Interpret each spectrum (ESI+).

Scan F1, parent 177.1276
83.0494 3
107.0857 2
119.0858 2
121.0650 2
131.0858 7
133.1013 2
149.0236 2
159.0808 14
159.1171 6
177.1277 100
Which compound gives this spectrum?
Composition C12H17O+; not identified further. (p = 1.00). Retention time: 476 s.
Fragment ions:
- 83.0494 C5H7O+ (C7H10 lost)
- 107.0857 C8H11+ (C4H6O lost)
- 119.0858 C9H11+ (C3H6O lost)
- 121.0650 C8H9O+ (C4H8 lost)
- 131.0858 C10H11+ (C2H6O lost)
- 133.1013 C10H13+ (C2H4O lost)
- 159.1171 C12H15+ (H2O lost)
- 177.1277 precursor

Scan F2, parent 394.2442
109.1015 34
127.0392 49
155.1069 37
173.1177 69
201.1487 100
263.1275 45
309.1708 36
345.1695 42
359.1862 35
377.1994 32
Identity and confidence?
By mass alone: 173.1177 C9H17O3+, 155.1069 C9H15O2+, 127.0392 C6H7O3+, 109.1015 C8H13+. Retention time: 478 s.

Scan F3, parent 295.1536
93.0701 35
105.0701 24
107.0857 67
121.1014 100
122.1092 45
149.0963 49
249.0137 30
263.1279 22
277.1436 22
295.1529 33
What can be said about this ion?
C16H23O5+; most likely C16H22O5 as [M+H]+. No structure assigned. (p = 0.83). Retention time: 478 s.
Fragment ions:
- 93.0701 C7H9+
- 105.0701 C8H9+
- 107.0857 C8H11+
- 121.1014 C9H13+
- 149.0963 C10H13O+
- 263.1279 C15H19O4+ (CH4O lost)
- 277.1436 C16H21O4+ (H2O lost)
- 295.1529 precursor
Candidates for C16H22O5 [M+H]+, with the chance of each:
- CC1=C(C=O)OC2OC3(C)CCC4C(C)CCC1C24OO3: 0.09
- C=C1C(=O)OC2OC3(C)CCC4C(C)CCC1(C)C24OO3: 0.05
- something else: 0.86

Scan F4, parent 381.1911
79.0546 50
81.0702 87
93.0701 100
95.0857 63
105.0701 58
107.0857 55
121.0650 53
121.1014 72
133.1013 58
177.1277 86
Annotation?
Best ion formula, uncertain: C20H29O7+. (p = 0.78). Retention time: 488 s.
Fragment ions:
- 79.0546 C6H7+
- 81.0702 C6H9+
- 93.0701 C7H9+
- 95.0857 C7H11+
- 105.0701 C8H9+
- 107.0857 C8H11+
- 121.0650 C8H9O+
- 121.1014 C9H13+
- 133.1013 C10H13+
- 177.1277 C12H17O+

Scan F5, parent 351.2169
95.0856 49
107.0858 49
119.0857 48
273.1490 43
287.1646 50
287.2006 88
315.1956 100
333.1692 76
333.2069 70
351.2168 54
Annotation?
C20H31O5+; most likely C20H30O5 as [M+H]+. No structure assigned. (p = 0.86). Retention time: 493 s.
Fragment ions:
- 95.0856 C7H11+
- 107.0858 C8H11+
- 119.0857 C9H11+
- 273.1490 C17H21O3+ (C3H10O2 lost)
- 287.1646 C18H23O3+ (C2H8O2 lost)
- 287.2006 C19H27O2+ (CH2O2 + H2O lost)
- 315.1956 C20H27O3+ (2 H2O lost)
- 333.2069 C20H29O4+ (H2O lost)
- 351.2168 precursor

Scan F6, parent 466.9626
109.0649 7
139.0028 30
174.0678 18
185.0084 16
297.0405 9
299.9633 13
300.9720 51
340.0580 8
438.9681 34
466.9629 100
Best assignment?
Neutral losses: CO to 438.9681. By mass alone: 109.0649 C7H9O+. Retention time: 494 s.

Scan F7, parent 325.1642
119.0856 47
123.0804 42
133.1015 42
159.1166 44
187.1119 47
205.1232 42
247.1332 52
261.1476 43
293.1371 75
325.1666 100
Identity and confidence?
C17H25O6+; most likely C17H24O6 as [M+H]+. No structure assigned. (p = 0.85). Retention time: 500 s.
Fragment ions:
- 119.0856 C9H11+
- 123.0804 C8H11O+
- 133.1015 C10H13+
- 159.1166 C12H15+
- 187.1119 C13H15O+
- 205.1232 C13H17O2+
- 247.1332 C15H19O3+ (C2H6O3 lost)
- 325.1666 precursor

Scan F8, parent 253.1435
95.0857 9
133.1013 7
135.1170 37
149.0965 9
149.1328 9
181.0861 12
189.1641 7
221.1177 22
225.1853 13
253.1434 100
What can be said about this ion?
C14H21O4+; most likely C14H20O4 as [M+H]+. No structure assigned. (p = 0.85). Retention time: 516 s.
Fragment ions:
- 95.0857 C7H11+
- 133.1013 C10H13+
- 135.1170 C10H15+
- 149.0965 C10H13O+
- 149.1328 C11H17+
- 181.0861 C10H13O3+ (C4H8O lost)
- 221.1177 C13H17O3+ (CH4O lost)
- 253.1434 precursor

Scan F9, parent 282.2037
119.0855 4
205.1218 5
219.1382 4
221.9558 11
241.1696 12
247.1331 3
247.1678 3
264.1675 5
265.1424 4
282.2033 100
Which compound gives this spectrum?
Neutral losses: H2O + NH3 to 247.1678. Retention time: 517 s.

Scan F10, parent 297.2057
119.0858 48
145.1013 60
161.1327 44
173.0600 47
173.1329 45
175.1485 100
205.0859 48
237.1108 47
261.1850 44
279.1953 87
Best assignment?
Composition C17H29O4+; not identified further. A better scan would help confirm this. (p = 0.94). Retention time: 523 s.
Fragment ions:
- 119.0858 C9H11+
- 145.1013 C11H13+
- 161.1327 C12H17+
- 175.1485 C13H19+
- 261.1850 C17H25O2+ (2 H2O lost)
- 279.1953 C17H27O3+ (H2O lost)

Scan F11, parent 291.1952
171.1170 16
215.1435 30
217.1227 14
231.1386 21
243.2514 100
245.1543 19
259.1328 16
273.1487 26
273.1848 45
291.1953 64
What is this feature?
Composition C18H27O3+; not identified further. (p = 1.00). Retention time: 530 s.
Fragment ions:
- 171.1170 C13H15+
- 215.1435 C15H19O+ (C3H8O2 lost)
- 217.1227 C14H17O2+ (C4H10O lost)
- 231.1386 C15H19O2+ (C3H8O lost)
- 245.1543 C16H21O2+ (C2H6O lost)
- 273.1848 C18H25O2+ (H2O lost)
- 291.1953 precursor

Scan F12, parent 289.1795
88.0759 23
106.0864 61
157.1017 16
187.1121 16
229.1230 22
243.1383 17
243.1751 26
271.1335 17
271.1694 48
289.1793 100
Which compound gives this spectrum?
Composition C18H25O3+; not identified further. (p = 0.98). Retention time: 532 s.
Fragment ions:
- 157.1017 C12H13+
- 187.1121 C13H15O+
- 229.1230 C15H17O2+ (C3H8O lost)
- 243.1383 C16H19O2+ (C2H6O lost)
- 243.1751 C17H23O+ (CH2O2 lost)
- 271.1694 C18H23O2+ (H2O lost)
- 289.1793 precursor

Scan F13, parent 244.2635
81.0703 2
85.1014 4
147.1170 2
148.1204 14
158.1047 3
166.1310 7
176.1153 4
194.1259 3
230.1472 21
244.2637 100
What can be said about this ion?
Best ion formula, uncertain: C15H34NO+. Retention time: 537 s.

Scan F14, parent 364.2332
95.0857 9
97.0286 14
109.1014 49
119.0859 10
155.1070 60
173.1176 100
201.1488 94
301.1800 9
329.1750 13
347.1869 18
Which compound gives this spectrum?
C17H34NO7+; most likely C17H30O7 as [M+NH4]+. No structure assigned. (p = 0.84). Retention time: 541 s.
Fragment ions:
- 95.0857 C7H11+
- 97.0286 C5H5O2+
- 109.1014 C8H13+
- 119.0859 C9H11+
- 155.1070 C9H15O2+
- 173.1176 C9H17O3+
- 201.1488 C11H21O3+

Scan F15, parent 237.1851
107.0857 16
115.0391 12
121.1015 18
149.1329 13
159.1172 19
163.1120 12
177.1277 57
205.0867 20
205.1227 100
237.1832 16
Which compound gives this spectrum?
Composition C15H25O2+; not identified further. (p = 1.00). Retention time: 552 s.
Fragment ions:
- 107.0857 C8H11+
- 121.1015 C9H13+
- 149.1329 C11H17+ (C4H8O2 lost)
- 159.1172 C12H15+ (C3H10O2 lost)
- 163.1120 C11H15O+ (C4H10O lost)
- 177.1277 C12H17O+ (C3H8O lost)
- 237.1832 precursor

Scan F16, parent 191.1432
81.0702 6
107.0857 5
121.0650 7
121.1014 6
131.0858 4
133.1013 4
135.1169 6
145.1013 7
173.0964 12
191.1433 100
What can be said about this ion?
Composition C13H19O+; not identified further. (p = 1.00). Retention time: 555 s.
Fragment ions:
- 81.0702 C6H9+
- 107.0857 C8H11+ (C5H8O lost)
- 121.0650 C8H9O+ (C5H10 lost)
- 121.1014 C9H13+ (C4H6O lost)
- 131.0858 C10H11+ (C3H8O lost)
- 133.1013 C10H13+ (C3H6O lost)
- 135.1169 C10H15+ (C3H4O lost)
- 145.1013 C11H13+ (C2H6O lost)
- 191.1433 precursor

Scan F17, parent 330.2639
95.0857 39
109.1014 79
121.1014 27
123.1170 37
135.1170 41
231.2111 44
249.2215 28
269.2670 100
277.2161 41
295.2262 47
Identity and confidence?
C18H36NO4+; most likely C18H32O4 as [M+NH4]+. No structure assigned. (p = 0.95). Retention time: 580 s.
Fragment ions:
- 95.0857 C7H11+
- 109.1014 C8H13+
- 121.1014 C9H13+
- 123.1170 C9H15+
- 135.1170 C10H15+
- 231.2111 C17H27+ (CH9NO4 lost)
- 249.2215 C17H29O+ (CH7NO3 lost)
- 277.2161 C18H29O2+ (2 H2O + NH3 lost)
- 295.2262 C18H31O3+ (H2O + NH3 lost)

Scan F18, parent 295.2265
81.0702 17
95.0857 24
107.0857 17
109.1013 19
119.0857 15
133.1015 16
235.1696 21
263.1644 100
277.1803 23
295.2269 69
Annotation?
Composition C18H31O3+; not identified further. (p = 1.00). Retention time: 592 s.
Fragment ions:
- 81.0702 C6H9+
- 95.0857 C7H11+
- 107.0857 C8H11+
- 109.1013 C8H13+
- 119.0857 C9H11+
- 133.1015 C10H13+
- 235.1696 C15H23O2+ (C3H8O lost)
- 295.2269 precursor

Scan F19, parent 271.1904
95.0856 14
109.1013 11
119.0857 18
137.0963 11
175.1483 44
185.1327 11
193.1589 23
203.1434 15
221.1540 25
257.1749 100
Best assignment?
A weak lead: FA 14:2;O2 methyl ester, C15H26O4, [M+H]+. (p = 0.55). Retention time: 599 s.
Fragment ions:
- 95.0856 C7H11+
- 109.1013 C8H13+
- 119.0857 C9H11+
- 137.0963 C9H13O+
- 175.1483 C13H19+ (C2H8O4 lost)
- 185.1327 C14H17+ (CH10O4 lost)
- 193.1589 C13H21O+ (C2H6O3 lost)
- 203.1434 C14H19O+ (CH8O3 lost)
- 221.1540 C14H21O2+ (CH6O2 lost)
- 257.1749 C14H25O4+ (CH2 lost)

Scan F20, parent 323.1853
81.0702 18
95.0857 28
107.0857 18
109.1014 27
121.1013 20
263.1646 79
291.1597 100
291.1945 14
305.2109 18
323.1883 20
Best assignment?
C18H27O5+; most likely C18H26O5 as [M+H]+. No structure assigned. (p = 0.83). Retention time: 611 s.
Fragment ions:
- 81.0702 C6H9+
- 95.0857 C7H11+
- 107.0857 C8H11+
- 109.1014 C8H13+
- 121.1013 C9H13+
- 263.1646 C16H23O3+ (C2H4O2 lost)
- 291.1597 C17H23O4+ (CH4O lost)
- 323.1883 precursor

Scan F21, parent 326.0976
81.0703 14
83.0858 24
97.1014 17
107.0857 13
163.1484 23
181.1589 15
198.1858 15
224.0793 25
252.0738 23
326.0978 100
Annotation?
By mass alone: 107.0857 C8H11+, 97.1014 C7H13+, 83.0858 C6H11+, 81.0703 C6H9+. Retention time: 612 s.

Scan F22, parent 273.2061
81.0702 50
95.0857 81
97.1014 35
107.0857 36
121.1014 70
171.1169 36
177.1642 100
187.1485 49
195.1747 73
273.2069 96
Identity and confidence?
Tentatively 14-methoxy-14-oxotetradecanoic acid, COC(=O)CCCCCCCCCCCCC(=O)O or a related isomer (C15H28O4, [M+H]+). (p = 0.51). Retention time: 613 s.
Fragment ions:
- 81.0702 C6H9+
- 95.0857 C7H11+
- 97.1014 C7H13+
- 107.0857 C8H11+
- 121.1014 C9H13+
- 171.1169 C13H15+
- 177.1642 C13H21+ (C2H8O4 lost)
- 187.1485 C14H19+ (CH10O4 lost)
- 195.1747 C13H23O+ (C2H6O3 lost)
- 273.2069 precursor
Candidates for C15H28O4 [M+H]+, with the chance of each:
- 14-methoxy-14-oxotetradecanoic acid, COC(=O)CCCCCCCCCCCCC(=O)O: 0.43
- Pentadecanedioic acid, O=C(O)CCCCCCCCCCCCCC(=O)O: 0.06
- something else: 0.51

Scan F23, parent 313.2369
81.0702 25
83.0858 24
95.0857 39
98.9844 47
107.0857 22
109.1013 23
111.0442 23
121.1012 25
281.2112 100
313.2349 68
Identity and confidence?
Neutral losses: CH4O to 281.2112. By mass alone: 121.1012 C9H13+, 111.0442 C6H7O2+, 109.1013 C8H13+, 107.0857 C8H11+, 95.0857 C7H11+, 83.0858 C6H11+, 81.0702 C6H9+. Retention time: 614 s.

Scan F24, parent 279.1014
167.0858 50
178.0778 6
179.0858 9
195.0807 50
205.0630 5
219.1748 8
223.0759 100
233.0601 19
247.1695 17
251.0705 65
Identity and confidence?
C18H15O3+; most likely C18H14O3 as [M+H]+. No structure assigned. (p = 0.77). Retention time: 615 s.
Fragment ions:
- 167.0858 C13H11+
- 179.0858 C14H11+
- 195.0807 C14H11O+ (C4H4O2 lost)
- 223.0759 C15H11O2+ (C3H4O lost)
- 233.0601 C16H9O2+ (C2H6O lost)
- 251.0705 C16H11O3+ (C2H4 lost)
Candidates, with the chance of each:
- 2-ethoxy-3-phenylnaphthalene-1,4-dione, CCOC1=C(c2ccccc2)C(=O)c2ccccc2C1=O as [M+H]+: 0.34
- ethyl 2-benzyl-3-oxo-1-benzofuran-2-carboxylate, CCOC(=O)C1(Cc2ccccc2)Oc2ccccc2C1=O as [M+H-H2O]+: 0.04
- 2-ethoxy-6-phenylnaphthalene-1,4-dione, CCOC1=CC(=O)c2cc(-c3ccccc3)ccc2C1=O as [M+H]+: 0.03
- something else: 0.59

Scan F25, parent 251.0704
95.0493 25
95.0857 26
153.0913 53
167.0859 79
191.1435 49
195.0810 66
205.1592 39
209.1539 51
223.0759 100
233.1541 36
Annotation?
C16H11O3+; most likely C16H10O3 as [M+H]+. No structure assigned. Retention time: 615 s.

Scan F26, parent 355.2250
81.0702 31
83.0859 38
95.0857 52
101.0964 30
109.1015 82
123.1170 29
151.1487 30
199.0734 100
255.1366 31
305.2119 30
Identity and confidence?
C16H36O6P+; most likely C16H35O6P as [M+H]+. No structure assigned. (p = 0.77). Retention time: 622 s.
Fragment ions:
- 81.0702 C6H9+
- 83.0859 C6H11+
- 95.0857 C7H11+
- 101.0964 C6H13O+
- 109.1015 C8H13+
- 123.1170 C9H15+
- 151.1487 C11H19+
- 199.0734 C6H16O5P+
- 255.1366 C10H24O5P+
Candidates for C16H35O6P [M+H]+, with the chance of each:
- CCCCOCCOP(=O)(OCCCC)OCCOCCCC (in silico): 0.21
- something else: 0.79

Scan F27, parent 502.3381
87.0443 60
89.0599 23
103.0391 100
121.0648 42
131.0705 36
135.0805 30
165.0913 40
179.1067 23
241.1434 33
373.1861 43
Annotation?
[M+NH4]+ of C26H44O8; best candidate, uncertain: CC(C)(C)CC(C)(C)c1ccc(OCCOCCOCCOCCOCCOCC(=O)O)cc1. (p = 0.55). Retention time: 624 s.
Fragment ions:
- 87.0443 C4H7O2+
- 89.0599 C4H9O2+
- 103.0391 C4H7O3+
- 121.0648 C8H9O+
- 131.0705 C6H11O3+
- 135.0805 C9H11O+
- 165.0913 C10H13O2+
- 179.1067 C11H15O2+
- 241.1434 C13H21O4+
- 373.1861 C18H29O8+
Candidates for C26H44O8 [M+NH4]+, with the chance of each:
- CC(C)(C)CC(C)(C)c1ccc(OCCOCCOCCOCCOCCOCC(=O)O)cc1: 0.55
- CCCCCCCCc1ccc(OCCOCCOCCOCCOCCOCC(=O)O)cc1: 0.12
- CCCCCC(C)(C)c1ccc(OCCOCCOCCOCCOCCOCC(=O)O)cc1: 0.03
- something else: 0.30

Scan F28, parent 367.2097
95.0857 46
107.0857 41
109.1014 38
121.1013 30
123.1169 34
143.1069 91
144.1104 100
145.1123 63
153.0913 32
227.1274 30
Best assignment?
Best ion formula, uncertain: C18H32NaO6+. (p = 0.56). Retention time: 628 s.
Fragment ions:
- 95.0857 C7H11+
- 107.0857 C8H11+
- 109.1014 C8H13+
- 121.1013 C9H13+
- 123.1169 C9H15+
- 143.1069 C8H15O2+
- 153.0913 C9H13O2+
- 227.1274 C12H19O4+

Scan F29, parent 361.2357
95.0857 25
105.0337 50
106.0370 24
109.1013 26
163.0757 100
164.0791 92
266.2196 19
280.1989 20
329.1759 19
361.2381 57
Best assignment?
By mass alone: 109.1013 C8H13+, 95.0857 C7H11+. Retention time: 628 s.

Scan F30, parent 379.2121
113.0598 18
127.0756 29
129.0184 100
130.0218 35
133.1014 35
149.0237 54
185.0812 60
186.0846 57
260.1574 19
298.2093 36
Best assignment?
Best ion formula, uncertain: C21H31O6+. (p = 0.58). Retention time: 633 s.
Fragment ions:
- 113.0598 C6H9O2+
- 127.0756 C7H11O2+
- 129.0184 C5H5O4+
- 133.1014 C10H13+
- 149.0237 C8H5O3+
- 185.0812 C9H13O4+
- 260.1574 C20H20+•

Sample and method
Source given for the study: environmental samples
MS platform: Q-Exactive
Preparation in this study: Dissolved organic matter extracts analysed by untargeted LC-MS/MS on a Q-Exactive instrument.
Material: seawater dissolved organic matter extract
Method: Q-Exactive LC-MS/MS
Project: DOM Scripps Pier - 02162016
